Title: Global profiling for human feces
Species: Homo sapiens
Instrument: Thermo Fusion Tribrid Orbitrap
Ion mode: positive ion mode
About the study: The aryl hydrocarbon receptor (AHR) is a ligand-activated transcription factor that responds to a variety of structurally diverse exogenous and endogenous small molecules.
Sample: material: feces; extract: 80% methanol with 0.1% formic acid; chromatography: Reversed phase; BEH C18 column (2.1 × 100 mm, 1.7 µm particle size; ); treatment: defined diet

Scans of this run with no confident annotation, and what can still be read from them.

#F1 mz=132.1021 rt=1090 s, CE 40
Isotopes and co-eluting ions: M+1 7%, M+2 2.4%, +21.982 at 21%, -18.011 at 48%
55.055 ; intensité 5.6 (C4H7+)
69.070 ; intensité 11.4 (C5H9+)
86.097 ; intensité 100.0 (C5H12N+)
88.005 ; intensité 4.4
115.965 ; intensité 5.2
Assignment: [M+H]+ of C6H13NO2; probably Leucine, CC(C)CC(N)C(=O)O or a near isomer.
Ranked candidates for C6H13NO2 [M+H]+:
  Leucine, CC(C)CC(N)C(=O)O, p=0.40
  none of these, p=0.60

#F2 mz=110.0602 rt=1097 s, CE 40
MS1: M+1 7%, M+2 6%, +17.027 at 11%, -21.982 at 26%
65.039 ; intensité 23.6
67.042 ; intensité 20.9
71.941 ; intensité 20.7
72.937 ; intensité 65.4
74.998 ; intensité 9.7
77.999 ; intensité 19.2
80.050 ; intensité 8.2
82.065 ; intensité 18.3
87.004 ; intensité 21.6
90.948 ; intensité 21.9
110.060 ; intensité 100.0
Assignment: Ion formula probably C6H8NO+.

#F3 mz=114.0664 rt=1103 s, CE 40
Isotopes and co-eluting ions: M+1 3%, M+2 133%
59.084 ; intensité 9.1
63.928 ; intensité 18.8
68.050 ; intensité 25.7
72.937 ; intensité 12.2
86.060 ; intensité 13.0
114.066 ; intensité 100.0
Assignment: C4H8N3O+; most likely C4H7N3O as [M+H]+. No structure assigned.

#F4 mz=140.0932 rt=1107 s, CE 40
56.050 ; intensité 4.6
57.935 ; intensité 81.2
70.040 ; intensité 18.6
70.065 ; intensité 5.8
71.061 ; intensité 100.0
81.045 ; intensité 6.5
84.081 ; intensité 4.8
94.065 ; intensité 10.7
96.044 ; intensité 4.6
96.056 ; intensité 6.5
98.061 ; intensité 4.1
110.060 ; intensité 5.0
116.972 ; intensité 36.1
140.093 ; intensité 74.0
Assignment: C5H10N5+; most likely C5H9N5 as [M+H]+. No structure assigned. The spectrum may be mixed.

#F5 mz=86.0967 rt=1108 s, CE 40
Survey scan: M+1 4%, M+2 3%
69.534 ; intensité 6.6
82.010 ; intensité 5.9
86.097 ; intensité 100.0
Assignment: Composition C5H12N+; not identified further. A better scan would help confirm this.

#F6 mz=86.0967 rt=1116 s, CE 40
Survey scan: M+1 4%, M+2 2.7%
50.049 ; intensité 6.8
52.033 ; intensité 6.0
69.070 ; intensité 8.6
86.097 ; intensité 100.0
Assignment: Composition C5H12N+; not identified further.

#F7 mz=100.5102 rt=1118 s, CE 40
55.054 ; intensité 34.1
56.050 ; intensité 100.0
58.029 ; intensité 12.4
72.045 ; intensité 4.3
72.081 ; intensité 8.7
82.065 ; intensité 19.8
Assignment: No confident formula. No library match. The spectrum may be mixed.

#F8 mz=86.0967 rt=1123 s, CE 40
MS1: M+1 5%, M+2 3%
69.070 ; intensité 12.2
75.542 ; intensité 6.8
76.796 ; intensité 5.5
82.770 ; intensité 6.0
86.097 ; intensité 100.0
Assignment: Composition C5H12N+; not identified further. A better scan would help confirm this.

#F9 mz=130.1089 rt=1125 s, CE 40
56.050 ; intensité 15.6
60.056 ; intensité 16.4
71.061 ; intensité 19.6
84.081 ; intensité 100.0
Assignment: C4H12N5+; most likely C4H11N5 as [M+H]+. No structure assigned. Some main peaks are unassigned, so the spectrum may be mixed. The spectrum may be mixed.

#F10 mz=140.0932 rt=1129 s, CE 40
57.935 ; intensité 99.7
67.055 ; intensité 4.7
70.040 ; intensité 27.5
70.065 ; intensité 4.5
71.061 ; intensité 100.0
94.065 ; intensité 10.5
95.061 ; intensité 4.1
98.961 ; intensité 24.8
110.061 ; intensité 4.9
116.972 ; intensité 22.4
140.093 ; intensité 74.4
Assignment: C5H10N5+; most likely C5H9N5 as [M+H]+. No structure assigned. The spectrum may be mixed.

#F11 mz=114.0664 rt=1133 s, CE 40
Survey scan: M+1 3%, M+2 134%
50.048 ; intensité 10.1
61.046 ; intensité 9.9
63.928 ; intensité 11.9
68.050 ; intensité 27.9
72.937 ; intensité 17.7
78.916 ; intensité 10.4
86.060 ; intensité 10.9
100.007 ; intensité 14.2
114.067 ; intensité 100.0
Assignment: C4H8N3O+; most likely C4H7N3O as [M+H]+. No structure assigned.

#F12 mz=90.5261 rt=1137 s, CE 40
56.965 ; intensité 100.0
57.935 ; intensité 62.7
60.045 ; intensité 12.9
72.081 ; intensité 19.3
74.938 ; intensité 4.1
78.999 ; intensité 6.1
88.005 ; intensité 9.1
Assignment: No confident formula. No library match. The spectrum may be mixed.

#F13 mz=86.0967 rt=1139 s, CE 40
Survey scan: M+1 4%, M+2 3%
69.070 ; intensité 11.2 (C5H9+)
71.446 ; intensité 7.5
86.097 ; intensité 100.0 (precursor)
Assignment: Composition C5H12N+; not identified further. A better scan would help confirm this.

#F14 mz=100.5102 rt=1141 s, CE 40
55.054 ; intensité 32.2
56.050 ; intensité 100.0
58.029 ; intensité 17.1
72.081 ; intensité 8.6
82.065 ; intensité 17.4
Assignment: No confident formula. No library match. The spectrum may be mixed.

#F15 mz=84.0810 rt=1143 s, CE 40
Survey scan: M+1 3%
55.055 ; intensité 8.8 (C4H7+)
56.050 ; intensité 62.0 (C3H6N+)
60.958 ; intensité 55.4
82.011 ; intensité 6.0
84.081 ; intensité 100.0 (precursor)
Assignment: C5H10N+; most likely C5H9N as [M+H]+. No structure assigned.
Ranked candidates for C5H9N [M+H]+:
  Pentanenitrile, CCCCC#N, p=0.19
  2-methyl-1-azabicyclo[1.1.1]pentane, CC1C2CN1C2, p=0.14
  2-Methylbutyronitrile, CCC(C)C#N, p=0.09
  none of these, p=0.58
